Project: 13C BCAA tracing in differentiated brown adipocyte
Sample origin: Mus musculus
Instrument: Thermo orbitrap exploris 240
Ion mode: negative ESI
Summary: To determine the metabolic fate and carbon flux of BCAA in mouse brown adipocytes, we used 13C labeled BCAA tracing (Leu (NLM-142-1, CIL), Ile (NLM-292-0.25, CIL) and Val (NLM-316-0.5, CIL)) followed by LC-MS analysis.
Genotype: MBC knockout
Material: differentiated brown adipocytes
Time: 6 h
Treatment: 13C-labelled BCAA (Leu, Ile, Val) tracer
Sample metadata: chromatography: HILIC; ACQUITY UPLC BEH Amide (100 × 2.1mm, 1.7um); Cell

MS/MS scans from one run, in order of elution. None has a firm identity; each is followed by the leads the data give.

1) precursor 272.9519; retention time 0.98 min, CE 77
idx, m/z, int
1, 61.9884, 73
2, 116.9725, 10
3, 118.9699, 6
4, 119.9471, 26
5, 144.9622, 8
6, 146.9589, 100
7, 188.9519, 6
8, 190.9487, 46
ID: Likely inorganic or metal-containing ion. Confidence 0.80.

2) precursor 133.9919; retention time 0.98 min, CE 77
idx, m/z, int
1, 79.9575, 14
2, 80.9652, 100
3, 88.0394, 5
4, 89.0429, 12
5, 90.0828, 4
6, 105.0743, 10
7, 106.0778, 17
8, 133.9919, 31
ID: [M-H]- of C3H5NO3S; best candidate, uncertain: 2-cyanoethanesulfonic acid, N#CCCS(=O)(=O)O. Class: Organic sulfonic acids and derivatives. Confidence 0.57. The spectrum may be mixed.
Peak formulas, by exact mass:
m/z 133.9919 C3H4NO3S- (precursor)
m/z 80.9652 HO3S- (C3H3N lost)
Possible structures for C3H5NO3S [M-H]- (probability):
2-cyanoethanesulfonic acid, N#CCCS(=O)(=O)O 0.57
something else 0.43

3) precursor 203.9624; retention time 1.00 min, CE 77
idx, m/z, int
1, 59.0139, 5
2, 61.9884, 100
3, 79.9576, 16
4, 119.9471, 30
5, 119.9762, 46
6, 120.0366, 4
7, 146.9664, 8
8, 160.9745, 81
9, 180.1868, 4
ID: Likely inorganic or metal-containing ion. Confidence 0.65.

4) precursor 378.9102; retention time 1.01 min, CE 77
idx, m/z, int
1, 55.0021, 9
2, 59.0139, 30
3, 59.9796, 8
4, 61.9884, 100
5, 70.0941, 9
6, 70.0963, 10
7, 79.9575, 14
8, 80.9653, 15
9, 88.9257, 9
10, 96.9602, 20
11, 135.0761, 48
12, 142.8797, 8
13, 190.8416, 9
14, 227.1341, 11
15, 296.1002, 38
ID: The ion is C14H7Cl4O4-. Another ion of the same compound would help confirm this. Much of the strong signal is not assigned to this ion.

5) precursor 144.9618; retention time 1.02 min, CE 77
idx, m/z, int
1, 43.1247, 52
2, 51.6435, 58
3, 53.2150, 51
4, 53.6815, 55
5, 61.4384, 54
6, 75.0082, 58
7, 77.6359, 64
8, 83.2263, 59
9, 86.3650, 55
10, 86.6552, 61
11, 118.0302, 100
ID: The ion is C6H3Cl2-. May be an in-source fragment. Much of the strong signal is not assigned to this ion.

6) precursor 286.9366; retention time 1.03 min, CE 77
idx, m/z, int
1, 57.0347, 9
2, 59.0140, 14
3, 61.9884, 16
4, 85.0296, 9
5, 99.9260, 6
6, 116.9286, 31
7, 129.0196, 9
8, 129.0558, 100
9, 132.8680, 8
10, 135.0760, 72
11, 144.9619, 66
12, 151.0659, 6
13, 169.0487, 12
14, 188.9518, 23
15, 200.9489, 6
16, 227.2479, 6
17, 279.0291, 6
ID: Likely inorganic or metal-containing ion. A better scan would help confirm this. Confidence 0.78.

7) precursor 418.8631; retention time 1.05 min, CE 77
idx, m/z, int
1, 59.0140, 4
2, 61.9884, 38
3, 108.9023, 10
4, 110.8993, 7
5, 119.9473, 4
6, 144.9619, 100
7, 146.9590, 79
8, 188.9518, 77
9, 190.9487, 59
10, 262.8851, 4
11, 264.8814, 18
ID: Likely inorganic or metal-containing ion. Confidence 0.80.

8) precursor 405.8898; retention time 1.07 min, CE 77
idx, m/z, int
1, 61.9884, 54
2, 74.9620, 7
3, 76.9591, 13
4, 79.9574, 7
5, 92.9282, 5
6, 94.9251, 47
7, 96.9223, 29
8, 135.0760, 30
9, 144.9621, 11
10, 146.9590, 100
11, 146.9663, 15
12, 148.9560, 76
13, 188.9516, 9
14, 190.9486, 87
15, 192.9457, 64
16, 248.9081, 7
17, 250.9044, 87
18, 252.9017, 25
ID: Likely inorganic or metal-containing ion. Confidence 0.80.
